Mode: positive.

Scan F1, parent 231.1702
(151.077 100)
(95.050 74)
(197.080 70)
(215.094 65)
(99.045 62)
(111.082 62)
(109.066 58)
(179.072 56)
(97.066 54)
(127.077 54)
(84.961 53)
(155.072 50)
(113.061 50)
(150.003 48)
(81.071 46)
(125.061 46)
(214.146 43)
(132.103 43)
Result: The ion is C11H23N2O3+. This scan alone may not settle the call. RT = 73 s

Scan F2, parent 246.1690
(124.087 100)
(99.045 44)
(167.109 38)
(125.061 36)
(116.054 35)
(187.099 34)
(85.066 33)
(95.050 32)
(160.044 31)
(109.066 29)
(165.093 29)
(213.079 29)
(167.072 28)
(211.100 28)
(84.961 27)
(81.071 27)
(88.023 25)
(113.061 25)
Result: Tentative composition C12H24NO4+. RT = 73 s

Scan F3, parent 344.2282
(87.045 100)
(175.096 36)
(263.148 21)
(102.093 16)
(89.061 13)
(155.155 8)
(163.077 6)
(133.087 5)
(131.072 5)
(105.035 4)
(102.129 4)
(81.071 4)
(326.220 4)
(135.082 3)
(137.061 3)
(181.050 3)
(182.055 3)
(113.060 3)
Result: [M+NH4]+ of C14H30O8, probably heptaethylene glycol, OCCOCCOCCOCCOCCOCCOCCO. Class: Organooxygen compounds. This scan alone may not settle the call. (p = 0.76). RT = 74 s.
Chance of each structure for C14H30O8 [M+NH4]+: heptaethylene glycol, OCCOCCOCCOCCOCCOCCOCCO (76%) | not listed (24%)
Peak formulas, by exact mass: m/z 263.148 C12H23O6+ | m/z 175.096 C8H15O4+ | m/z 133.087 C6H13O3+ (piece *CCOCCOCCO) | m/z 87.045 C4H7O2+

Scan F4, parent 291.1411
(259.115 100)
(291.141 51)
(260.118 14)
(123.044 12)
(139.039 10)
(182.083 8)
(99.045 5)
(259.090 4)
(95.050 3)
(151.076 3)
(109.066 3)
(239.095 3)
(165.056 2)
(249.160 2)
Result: Precursor loses CH4O to 259.115. By mass alone: 123.044 C7H7O2+. RT = 76 s

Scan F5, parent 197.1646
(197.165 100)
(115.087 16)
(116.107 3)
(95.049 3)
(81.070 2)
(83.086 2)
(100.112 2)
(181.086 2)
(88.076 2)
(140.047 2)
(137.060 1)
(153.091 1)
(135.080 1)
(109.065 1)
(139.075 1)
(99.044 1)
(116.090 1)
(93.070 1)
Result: Ion C11H21N2O+, likely [M+H]+ of C11H20N2O; structure open. (p = 0.82). RT = 76 s.
Peak formulas, by exact mass: m/z 197.165 C11H21N2O+ precursor | m/z 116.107 C6H14NO+ | m/z 115.087 C5H11N2O+ | m/z 109.065 C7H9O+ | m/z 100.112 C6H14N+ | m/z 95.049 C6H7O+ | m/z 93.070 C7H9+ | m/z 88.076 C4H10NO+ | m/z 83.086 C6H11+ | m/z 81.070 C6H9+

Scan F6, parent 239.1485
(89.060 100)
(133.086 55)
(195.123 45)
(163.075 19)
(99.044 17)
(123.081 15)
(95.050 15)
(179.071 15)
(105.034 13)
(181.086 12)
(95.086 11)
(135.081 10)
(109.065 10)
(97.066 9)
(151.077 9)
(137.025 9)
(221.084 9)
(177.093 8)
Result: [M+H]+ of C10H22O6; a weak lead is pentaethylene glycol, OCCOCCOCCOCCOCCO or something close to it. (p = 0.58). RT = 77 s.
Chance of each structure for C10H22O6 [M+H]+: pentaethylene glycol, OCCOCCOCCOCCOCCO (43%) | 1,2,5,6-tetramethoxyhexane-3,4-diol, COCC(OC)C(O)C(O)C(COC)OC (4%) | not listed (53%)
Peak formulas, by exact mass: m/z 195.123 C8H19O5+ | m/z 135.081 C9H11O+ | m/z 133.086 C6H13O3+ | m/z 123.081 C8H11O+ | m/z 109.065 C7H9O+ | m/z 105.034 C7H5O+ | m/z 99.044 C5H7O2+ | m/z 95.086 C7H11+ | m/z 95.050 C6H7O+ | m/z 89.060 C4H9O2+

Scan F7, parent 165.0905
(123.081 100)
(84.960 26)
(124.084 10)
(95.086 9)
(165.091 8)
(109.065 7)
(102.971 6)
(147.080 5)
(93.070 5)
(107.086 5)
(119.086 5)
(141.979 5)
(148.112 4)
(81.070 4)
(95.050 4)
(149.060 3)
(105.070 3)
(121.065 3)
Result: Ion C10H13O2+, likely [M+H]+ of C10H12O2; structure open. (p = 0.83). RT = 77 s.
Peak formulas, by exact mass: m/z 165.091 C10H13O2+ precursor | m/z 147.080 C10H11O+ | m/z 123.081 C8H11O+ | m/z 119.086 C9H11+ | m/z 109.065 C7H9O+ | m/z 107.086 C8H11+ | m/z 95.086 C7H11+ | m/z 93.070 C7H9+

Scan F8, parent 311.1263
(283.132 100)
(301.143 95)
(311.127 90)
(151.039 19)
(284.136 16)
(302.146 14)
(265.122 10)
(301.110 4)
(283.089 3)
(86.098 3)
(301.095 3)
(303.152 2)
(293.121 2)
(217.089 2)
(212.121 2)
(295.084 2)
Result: Tentative composition C19H19O4+. May be an in-source fragment. RT = 78 s

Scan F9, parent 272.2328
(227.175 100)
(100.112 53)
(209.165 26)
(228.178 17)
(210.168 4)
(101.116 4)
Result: Ranked ion formulas (unconfirmed): C14H30N3O2+ 0.75. Top candidate: [M+H]+ of C14H29N3O2. If C14H30N3O2+: peaks explained: 227.175 C12H23N2O2+, 209.165 C12H21N2O+, 100.112 C6H14N+. Precursor loses C2H7N to 227.175. RT = 81 s

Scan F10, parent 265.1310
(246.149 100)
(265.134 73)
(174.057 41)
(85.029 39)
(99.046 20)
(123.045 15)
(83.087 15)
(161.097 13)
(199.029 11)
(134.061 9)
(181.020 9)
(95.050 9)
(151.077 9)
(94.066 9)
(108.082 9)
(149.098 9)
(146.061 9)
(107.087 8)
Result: By mass alone: 85.029 C4H5O2+. RT = 82 s

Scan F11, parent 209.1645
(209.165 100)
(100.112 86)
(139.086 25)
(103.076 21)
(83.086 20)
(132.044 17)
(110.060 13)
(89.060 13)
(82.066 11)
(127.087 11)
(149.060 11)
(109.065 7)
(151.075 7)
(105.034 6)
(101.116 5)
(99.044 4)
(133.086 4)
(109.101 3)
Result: Tentative composition C12H21N2O+. (p = 0.79). RT = 82 s.
Peak formulas, by exact mass: m/z 209.165 C12H21N2O+ precursor | m/z 139.086 C7H11N2O+ | m/z 127.087 C6H11N2O+ | m/z 110.060 C6H8NO+ | m/z 109.101 C8H13+ | m/z 109.065 C7H9O+ | m/z 105.034 C7H5O+ | m/z 100.112 C6H14N+ | m/z 83.086 C6H11+ | m/z 82.066 C5H8N+

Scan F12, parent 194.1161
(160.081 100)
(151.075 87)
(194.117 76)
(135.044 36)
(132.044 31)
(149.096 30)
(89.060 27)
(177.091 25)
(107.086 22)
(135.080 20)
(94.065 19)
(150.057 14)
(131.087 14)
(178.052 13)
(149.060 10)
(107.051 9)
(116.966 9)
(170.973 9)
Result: Ion C11H16NO2+, likely [M+H]+ of C11H15NO2; structure open. (p = 0.91). RT = 83 s.
Peak formulas, by exact mass: m/z 194.117 C11H16NO2+ precursor | m/z 177.091 C11H13O2+ | m/z 151.075 C9H11O2+ | m/z 149.096 C10H13O+ | m/z 149.060 C9H9O2+ | m/z 135.080 C9H11O+ | m/z 135.044 C8H7O2+ | m/z 132.044 C8H6NO+ | m/z 107.086 C8H11+ | m/z 94.065 C6H8N+

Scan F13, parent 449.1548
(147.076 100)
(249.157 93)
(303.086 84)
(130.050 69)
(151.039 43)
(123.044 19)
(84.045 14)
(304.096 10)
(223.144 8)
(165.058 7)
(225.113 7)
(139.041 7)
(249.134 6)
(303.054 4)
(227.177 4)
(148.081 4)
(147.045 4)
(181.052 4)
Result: Ion C21H25N2O9+, likely [M+H]+ of C21H24N2O9; structure open. (p = 0.86). RT = 84 s.
Chance of each structure for C21H24N2O9 [M+H]+: NC(=O)CCC(NCc1c(O)cc(O)c2c1OC(c1ccc(O)c(O)c1)C(O)C2)C(=O)O (in silico) (15%) | not listed (85%)
Peak formulas, by exact mass: m/z 304.096 C19H14NO3+ | m/z 303.086 C16H15O6+ | m/z 225.113 C12H17O4+ | m/z 223.144 C12H19N2O2+ | m/z 151.039 C8H7O3+ | m/z 147.076 C5H11N2O3+ | m/z 130.050 C5H8NO3+ | m/z 123.044 C7H7O2+ | m/z 84.045 C4H6NO+

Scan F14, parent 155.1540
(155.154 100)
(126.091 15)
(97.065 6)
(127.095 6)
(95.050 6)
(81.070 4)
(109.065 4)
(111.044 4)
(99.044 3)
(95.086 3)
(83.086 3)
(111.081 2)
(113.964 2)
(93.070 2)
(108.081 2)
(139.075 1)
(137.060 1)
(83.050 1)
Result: By mass alone: 95.086 C7H11+, 83.086 C6H11+, 81.070 C6H9+. RT = 85 s

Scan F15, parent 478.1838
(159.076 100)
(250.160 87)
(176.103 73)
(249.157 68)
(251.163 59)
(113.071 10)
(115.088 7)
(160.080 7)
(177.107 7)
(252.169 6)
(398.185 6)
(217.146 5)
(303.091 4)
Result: By mass alone: 159.076 C6H11N2O3+, 113.071 C5H9N2O+. RT = 85 s

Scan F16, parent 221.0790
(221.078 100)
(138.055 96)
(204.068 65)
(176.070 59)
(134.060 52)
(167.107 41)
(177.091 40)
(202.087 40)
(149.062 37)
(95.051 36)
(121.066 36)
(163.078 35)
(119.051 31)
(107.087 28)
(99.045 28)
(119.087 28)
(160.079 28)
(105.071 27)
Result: Tentative composition C10H14NaO4+. This scan alone may not settle the call. RT = 86 s

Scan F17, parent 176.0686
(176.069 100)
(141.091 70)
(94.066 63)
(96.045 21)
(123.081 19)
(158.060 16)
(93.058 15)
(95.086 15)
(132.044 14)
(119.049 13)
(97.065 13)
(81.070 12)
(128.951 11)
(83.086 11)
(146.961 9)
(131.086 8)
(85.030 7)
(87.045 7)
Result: By mass alone: 123.081 C8H11O+, 97.065 C6H9O+, 96.045 C5H6NO+, 95.086 C7H11+, 94.066 C6H8N+, 87.045 C4H7O2+, 83.086 C6H11+, 81.070 C6H9+. RT = 87 s

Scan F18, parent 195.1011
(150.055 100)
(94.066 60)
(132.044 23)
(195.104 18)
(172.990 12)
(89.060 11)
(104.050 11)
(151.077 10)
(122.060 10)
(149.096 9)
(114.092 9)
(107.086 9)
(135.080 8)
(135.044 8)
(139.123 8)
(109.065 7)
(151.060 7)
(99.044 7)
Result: Ion C11H15O3+, likely [M+H]+ of C11H14O3; structure open. Much of the strong signal is not assigned to this ion. RT = 88 s

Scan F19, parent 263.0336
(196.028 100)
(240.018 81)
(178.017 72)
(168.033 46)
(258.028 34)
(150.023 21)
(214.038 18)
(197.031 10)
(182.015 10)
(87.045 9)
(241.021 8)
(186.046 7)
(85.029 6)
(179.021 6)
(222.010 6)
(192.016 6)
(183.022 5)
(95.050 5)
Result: By mass alone: 87.045 C4H7O2+, 85.029 C4H5O2+. RT = 89 s

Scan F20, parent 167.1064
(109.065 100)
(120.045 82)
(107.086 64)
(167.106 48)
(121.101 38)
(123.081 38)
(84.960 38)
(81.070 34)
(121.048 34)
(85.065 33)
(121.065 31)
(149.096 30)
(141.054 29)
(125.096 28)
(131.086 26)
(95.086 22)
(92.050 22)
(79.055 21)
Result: Ion C10H15O2+, likely [M+H]+ of C10H14O2; structure open. (p = 0.79). RT = 89 s.
Peak formulas, by exact mass: m/z 167.106 C10H15O2+ precursor | m/z 149.096 C10H13O+ | m/z 131.086 C10H11+ | m/z 125.096 C8H13O+ | m/z 123.081 C8H11O+ | m/z 121.101 C9H13+ | m/z 121.065 C8H9O+ | m/z 109.065 C7H9O+ | m/z 107.086 C8H11+ | m/z 95.086 C7H11+ | m/z 85.065 C5H9O+ | m/z 81.070 C6H9+ | m/z 79.055 C6H7+

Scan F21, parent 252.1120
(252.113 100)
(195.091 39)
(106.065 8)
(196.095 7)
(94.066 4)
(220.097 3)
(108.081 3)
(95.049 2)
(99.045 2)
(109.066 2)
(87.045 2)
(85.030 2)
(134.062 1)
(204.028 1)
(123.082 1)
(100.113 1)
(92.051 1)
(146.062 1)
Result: By mass alone: 108.081 C7H10N+, 106.065 C7H8N+, 95.049 C6H7O+. RT = 90 s

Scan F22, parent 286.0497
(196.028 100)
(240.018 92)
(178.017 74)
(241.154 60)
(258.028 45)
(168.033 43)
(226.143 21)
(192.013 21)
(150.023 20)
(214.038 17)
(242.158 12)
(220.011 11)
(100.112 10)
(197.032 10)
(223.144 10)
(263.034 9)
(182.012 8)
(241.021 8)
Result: Not annotated. RT = 90 s

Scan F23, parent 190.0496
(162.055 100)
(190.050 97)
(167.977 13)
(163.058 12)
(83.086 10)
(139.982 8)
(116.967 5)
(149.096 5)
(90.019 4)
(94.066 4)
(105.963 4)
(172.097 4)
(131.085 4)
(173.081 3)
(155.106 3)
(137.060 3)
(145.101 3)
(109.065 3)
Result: Tentative composition C10H8NO3+. This scan alone may not settle the call. (p = 0.84). RT = 91 s.
Chance of each structure for C10H7NO3 [M+H]+: Kynurenic acid, O=C(O)c1cc(=O)c2ccccc2[nH]1 (25%) | not listed (75%)
Peak formulas, by exact mass: m/z 190.050 C10H8NO3+ precursor | m/z 162.055 C9H8NO2+ | m/z 90.019 C2H4NO3+

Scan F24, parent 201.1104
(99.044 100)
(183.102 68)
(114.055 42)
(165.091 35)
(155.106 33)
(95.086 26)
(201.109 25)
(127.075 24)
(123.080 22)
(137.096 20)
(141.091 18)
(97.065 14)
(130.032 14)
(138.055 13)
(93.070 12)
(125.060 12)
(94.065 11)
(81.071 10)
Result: Tentative composition C8H18NaO4+. May be an in-source fragment. RT = 91 s

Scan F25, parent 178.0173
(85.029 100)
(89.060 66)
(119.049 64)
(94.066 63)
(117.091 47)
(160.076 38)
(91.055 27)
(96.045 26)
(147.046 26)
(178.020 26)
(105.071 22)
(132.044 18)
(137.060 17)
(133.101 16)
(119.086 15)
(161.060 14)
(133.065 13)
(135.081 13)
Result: By mass alone: 96.045 C5H6NO+, 85.029 C4H5O2+. RT = 92 s

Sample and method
Study organism: Bike
Mass spectrometer: Q Exactive
Study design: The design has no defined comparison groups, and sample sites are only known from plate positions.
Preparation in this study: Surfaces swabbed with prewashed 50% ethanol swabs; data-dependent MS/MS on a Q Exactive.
Extract: 50% ethanol swab
Material: swab of bike, helmet or lock surface
Setting: bike and helmet surfaces
Dataset: Wide MS Course Human Habitat Group 1
